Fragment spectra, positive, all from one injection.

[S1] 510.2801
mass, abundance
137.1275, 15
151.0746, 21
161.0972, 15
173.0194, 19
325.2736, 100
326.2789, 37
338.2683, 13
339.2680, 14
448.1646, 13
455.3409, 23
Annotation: Not annotated. RT = 527 s

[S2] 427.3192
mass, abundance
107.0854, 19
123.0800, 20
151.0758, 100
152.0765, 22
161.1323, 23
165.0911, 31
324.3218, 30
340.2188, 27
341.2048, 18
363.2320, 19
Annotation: Ion formula probably C28H43O3+. Some main peaks are unassigned, so the spectrum may be mixed. RT = 613 s

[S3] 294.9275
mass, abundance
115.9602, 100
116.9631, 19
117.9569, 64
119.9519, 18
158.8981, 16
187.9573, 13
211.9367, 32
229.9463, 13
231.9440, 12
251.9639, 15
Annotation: Reads as inorganic or metal-containing ion. Estimated probability 0.65. RT = 950 s

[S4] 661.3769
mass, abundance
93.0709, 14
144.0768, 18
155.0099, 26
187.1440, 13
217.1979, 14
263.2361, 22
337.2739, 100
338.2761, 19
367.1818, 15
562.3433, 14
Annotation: Precursor loses C12H20O10 to 337.2739. RT = 525 s

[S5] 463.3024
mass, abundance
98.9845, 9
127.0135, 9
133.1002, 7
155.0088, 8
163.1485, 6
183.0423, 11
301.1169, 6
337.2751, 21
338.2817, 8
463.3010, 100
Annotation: Fragments with one fitting formula: 163.1485 C12H19+, 133.1002 C10H13+. RT = 608 s

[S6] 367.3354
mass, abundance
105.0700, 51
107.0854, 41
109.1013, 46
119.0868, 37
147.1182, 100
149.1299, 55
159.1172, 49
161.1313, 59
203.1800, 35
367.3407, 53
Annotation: Fragments with one fitting formula: 161.1313 C12H17+, 159.1172 C12H15+, 109.1013 C8H13+, 107.0854 C8H11+, 105.0700 C8H9+. RT = 592 s

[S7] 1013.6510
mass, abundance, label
104.1076, 51, C5H14NO+
155.0674, 12, C6H12NaO3+
184.0740, 13, 
459.2465, 28, 
460.2526, 14, 
496.3383, 41, 
518.3195, 100, 
519.3212, 34, 
520.3332, 10, 
534.2874, 10, 
Annotation: Ion formula probably C48H100N2NaO14P2+. Estimated probability 0.74. RT = 550 s

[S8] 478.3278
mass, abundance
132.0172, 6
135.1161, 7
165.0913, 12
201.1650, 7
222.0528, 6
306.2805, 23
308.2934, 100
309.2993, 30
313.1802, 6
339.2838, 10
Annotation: Fragments with one fitting formula: 165.0913 C10H13O2+, 135.1161 C10H15+. RT = 550 s

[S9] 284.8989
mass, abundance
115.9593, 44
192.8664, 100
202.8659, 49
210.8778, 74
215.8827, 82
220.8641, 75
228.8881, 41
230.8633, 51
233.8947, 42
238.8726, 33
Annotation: Reads as inorganic or metal-containing ion. Estimated probability 0.80. RT = 936 s

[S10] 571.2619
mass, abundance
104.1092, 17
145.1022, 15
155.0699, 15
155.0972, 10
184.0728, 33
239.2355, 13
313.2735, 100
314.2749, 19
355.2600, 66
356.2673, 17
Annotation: Not annotated. RT = 531 s

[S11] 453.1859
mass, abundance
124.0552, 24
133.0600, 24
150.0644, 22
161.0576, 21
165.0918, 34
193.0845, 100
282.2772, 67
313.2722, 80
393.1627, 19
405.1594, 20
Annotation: Tentatively C=CCc1cc(OC)c(OC(C)C(OC(C)=O)c2ccc(OC)c(OC)c2)c(OC)c1 or a related isomer (C24H30O7, [M+Na]+). Some main peaks are unassigned, so the spectrum may be mixed. RT = 541 s

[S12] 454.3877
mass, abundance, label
131.0849, 16, C10H11+
135.1171, 11, C10H15+
201.1631, 12, C15H21+
225.1595, 12, 
227.1740, 28, 
280.2604, 11, 
282.2788, 100, C18H36NO+ (loss of C9H16O3)
283.2836, 12, 
383.3279, 64, C27H43O+ (loss of H9NO3)
384.3350, 13, 
Annotation: Ion formula probably C27H52NO4+. Likely class: Steroids and steroid derivatives. Estimated probability 0.62. RT = 524 s

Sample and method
The study covers: Homo sapiens, Rattus norvegicus
MS platform: maXis
Preparation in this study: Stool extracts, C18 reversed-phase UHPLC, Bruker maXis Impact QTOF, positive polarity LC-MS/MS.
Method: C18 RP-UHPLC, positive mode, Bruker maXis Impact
Material: stool
Data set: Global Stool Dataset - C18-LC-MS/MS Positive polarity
Keywords: Stool
Repository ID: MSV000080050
